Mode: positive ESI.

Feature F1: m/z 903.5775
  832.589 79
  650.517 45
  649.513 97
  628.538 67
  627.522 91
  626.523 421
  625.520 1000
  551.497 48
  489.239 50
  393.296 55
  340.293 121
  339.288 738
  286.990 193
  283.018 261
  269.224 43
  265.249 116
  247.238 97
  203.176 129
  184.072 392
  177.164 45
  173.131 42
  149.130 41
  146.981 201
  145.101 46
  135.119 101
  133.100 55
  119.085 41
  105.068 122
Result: Ion formula C47H85NO13P+; adduct and structure open. What was isolated is the M+1 isotope of that ion. tR 11.9 min.

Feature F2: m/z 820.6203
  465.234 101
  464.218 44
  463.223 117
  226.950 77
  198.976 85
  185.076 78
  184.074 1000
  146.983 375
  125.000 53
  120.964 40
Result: Likely the lipid PC O-40:6 (C48H86NO7P, [M+H]+). tR 14.0 min.

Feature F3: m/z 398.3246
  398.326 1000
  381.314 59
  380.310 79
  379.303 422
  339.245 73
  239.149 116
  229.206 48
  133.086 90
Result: Tentative formulas, best first: C23H44NO4+ (score 0.36, explains 56%). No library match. tR 7.8 min.

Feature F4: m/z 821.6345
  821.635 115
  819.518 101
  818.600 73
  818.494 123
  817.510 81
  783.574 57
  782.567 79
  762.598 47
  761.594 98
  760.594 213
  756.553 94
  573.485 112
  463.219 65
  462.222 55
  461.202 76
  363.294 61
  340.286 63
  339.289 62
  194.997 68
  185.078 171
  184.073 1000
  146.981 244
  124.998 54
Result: Likely the lipid PC 36:1;O (C44H86NO9P, [M+NH4]+). tR 12.2 min.

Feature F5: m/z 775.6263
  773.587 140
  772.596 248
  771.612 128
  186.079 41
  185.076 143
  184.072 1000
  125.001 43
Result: Likely the lipid SM 38:1;O3 (C43H87N2O7P, [M+H]+). tR 11.0 min.

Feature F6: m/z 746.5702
  361.273 89 "C23H37O3+"
  313.278 48
  185.076 159
  184.074 1000
  164.010 43 "C4H7NO4P+"
  146.980 111
  125.000 130
  105.070 41 "C8H9+"
Result: Likely the lipid PC 33:1 (C41H80NO8P, [M+H]+). tR 12.8 min.

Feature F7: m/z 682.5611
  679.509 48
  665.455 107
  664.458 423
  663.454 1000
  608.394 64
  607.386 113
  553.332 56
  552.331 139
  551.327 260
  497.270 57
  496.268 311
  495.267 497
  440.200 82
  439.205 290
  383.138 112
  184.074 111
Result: Best ion formula, uncertain: C40H76NO7+. Another ion of the same compound would help confirm this. Some main peaks are unassigned, so the spectrum may be mixed. tR 12.5 min.

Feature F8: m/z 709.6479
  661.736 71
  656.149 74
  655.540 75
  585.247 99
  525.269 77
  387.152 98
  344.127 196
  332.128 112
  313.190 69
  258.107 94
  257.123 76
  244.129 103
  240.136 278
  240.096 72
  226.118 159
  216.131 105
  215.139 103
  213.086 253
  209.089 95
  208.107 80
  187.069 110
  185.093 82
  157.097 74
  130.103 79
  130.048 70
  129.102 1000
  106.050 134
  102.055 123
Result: No formula scored well. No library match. tR 3.6 min.

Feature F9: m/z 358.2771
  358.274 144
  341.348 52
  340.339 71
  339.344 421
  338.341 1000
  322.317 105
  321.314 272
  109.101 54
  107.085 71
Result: No formula scored well. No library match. tR 9.5 min.

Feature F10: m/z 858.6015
  794.519 46
  725.561 56 "C46H78O4P+"
  667.492 61
  666.484 240 "C38H69NO6P+"
  543.494 151
  542.492 364 "C36H64NO2+"
  185.076 91
  184.074 1000
  146.981 101
  124.999 66
Result: Ion C50H85NO8P+, likely [M+H]+ of C50H84NO8P; structure open. Class: Glycerophospholipids. tR 15.3 min.

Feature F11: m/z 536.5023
  518.491 65 "C34H64NO2+ loss of H2O"
  280.264 178 "C18H34NO+"
  263.256 376
  262.254 1000 "C18H32N+"
  250.251 116 "C17H32N+"
Result: Tentatively the lipid Cer 34:2;O2 (C34H65NO3, [M+H]+). tR 13.2 min.

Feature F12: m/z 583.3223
  342.303 69
  341.304 224 "C21H41O3+"
  156.014 48
  155.011 1000
  123.117 63 "C9H15+"
  111.118 45 "C8H15+"
  109.100 102 "C8H13+"
  98.985 359 "H4O4P+"
  95.086 65 "C7H11+"
Result: Likely the lipid LPI 18:0 (C27H53O12P, [M+H-H2O]+). tR 8.2 min.

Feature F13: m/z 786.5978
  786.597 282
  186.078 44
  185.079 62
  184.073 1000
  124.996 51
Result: Ion formula C44H85NO8P+; adduct and structure open. This scan alone may not settle the call. tR 14.3 min.

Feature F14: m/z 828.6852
  828.684 140 "C48H95NO7P+ (precursor)"
  826.662 121
  826.552 49
  825.653 54
  809.599 60
  782.560 50
  758.557 51
  551.505 58 "C35H67O4+"
  184.072 1000
  166.118 47
  146.979 162
  125.000 59
Result: Best ion formula, uncertain: C48H95NO7P+. tR 12.5 min.

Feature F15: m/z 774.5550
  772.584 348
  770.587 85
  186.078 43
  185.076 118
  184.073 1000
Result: Tentatively the lipid PC 34:2;O (C42H80NO9P, [M+H]+). tR 10.3 min.

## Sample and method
Organism: Homo sapiens
Instrument: maXis
Preparation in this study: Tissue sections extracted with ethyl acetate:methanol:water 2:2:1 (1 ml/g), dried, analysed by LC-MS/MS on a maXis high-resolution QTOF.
Clinical group: cystic fibrosis
Extract: ethyl acetate:methanol:water 2:2:1
Material: lung tissue
Study: Cystic Fibrosis Human lung tissue
MassIVE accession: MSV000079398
